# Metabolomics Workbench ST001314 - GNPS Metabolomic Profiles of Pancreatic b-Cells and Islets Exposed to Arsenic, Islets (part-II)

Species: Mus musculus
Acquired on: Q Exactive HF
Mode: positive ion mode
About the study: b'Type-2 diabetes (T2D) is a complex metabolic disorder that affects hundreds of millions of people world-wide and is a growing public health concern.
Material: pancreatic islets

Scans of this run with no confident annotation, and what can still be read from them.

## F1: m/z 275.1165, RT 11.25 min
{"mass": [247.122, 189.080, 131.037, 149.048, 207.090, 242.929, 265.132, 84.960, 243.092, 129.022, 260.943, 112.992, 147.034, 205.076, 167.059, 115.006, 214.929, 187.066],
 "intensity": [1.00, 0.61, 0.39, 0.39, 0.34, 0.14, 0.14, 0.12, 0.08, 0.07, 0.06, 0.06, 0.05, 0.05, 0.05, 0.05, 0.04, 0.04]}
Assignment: Reads as calcium adduct ion (CaC11H23O5+).

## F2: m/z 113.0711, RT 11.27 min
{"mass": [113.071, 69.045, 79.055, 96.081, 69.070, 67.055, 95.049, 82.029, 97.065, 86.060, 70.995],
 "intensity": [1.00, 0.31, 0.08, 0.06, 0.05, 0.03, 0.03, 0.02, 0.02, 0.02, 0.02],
 "annotation": ["C5H9N2O+ precursor", "C3H5N2+", "", "", "", "", "", "C4H4NO+", "", "C4H8NO+", ""]}
Assignment: Tentatively OCCn1ccnc1 (C5H8N2O, [M+H]+).
Candidates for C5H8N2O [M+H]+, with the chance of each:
OCCn1ccnc1, p=57%
something else, p=43%

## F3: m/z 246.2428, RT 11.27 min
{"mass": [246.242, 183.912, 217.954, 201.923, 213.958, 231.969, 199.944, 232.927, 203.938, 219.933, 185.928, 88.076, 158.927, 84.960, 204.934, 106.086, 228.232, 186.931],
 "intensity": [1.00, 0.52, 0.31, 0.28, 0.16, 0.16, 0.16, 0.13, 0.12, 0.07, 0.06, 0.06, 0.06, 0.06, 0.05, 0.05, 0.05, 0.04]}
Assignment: Ion formula probably C14H32NO2+. Much of the strong signal is not assigned to this ion.

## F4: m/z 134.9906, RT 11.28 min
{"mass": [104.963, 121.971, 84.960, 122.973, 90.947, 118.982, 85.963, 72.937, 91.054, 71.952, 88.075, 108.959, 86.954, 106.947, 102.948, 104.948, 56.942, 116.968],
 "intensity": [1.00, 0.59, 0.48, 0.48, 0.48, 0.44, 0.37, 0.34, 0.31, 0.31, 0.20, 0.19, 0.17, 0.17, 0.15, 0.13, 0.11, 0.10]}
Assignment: Reads as inorganic or metal-containing ion.

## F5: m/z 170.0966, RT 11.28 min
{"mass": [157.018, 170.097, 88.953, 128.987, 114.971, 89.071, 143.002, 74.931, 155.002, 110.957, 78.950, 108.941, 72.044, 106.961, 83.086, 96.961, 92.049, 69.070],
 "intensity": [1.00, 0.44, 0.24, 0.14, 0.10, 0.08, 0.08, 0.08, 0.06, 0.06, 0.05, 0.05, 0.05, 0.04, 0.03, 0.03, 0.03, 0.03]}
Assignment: Ion formula probably C12H12N+. Much of the strong signal is not assigned to this ion.

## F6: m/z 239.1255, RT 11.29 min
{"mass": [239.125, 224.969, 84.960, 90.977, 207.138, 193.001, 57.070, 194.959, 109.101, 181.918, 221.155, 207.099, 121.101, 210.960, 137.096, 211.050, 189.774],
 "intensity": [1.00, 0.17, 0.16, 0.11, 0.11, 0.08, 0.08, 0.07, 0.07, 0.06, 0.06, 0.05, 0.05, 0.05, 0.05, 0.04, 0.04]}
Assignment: The ion is C11H20NaO4+. This ion alone may not settle the call.

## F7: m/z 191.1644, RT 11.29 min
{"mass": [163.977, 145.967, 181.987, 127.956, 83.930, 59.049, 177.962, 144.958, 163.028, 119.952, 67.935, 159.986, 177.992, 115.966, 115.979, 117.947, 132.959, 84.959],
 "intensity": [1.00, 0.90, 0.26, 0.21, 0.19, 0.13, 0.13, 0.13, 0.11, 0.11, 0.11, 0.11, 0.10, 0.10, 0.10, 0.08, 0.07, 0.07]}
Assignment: Ion formula probably C10H23O3+. This spectrum alone may not be enough to confirm it. Much of the strong signal is not assigned to this ion.

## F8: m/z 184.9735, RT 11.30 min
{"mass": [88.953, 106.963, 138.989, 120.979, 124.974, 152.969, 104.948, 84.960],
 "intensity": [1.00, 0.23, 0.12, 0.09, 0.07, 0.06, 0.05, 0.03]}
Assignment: Reads as inorganic or metal-containing ion.
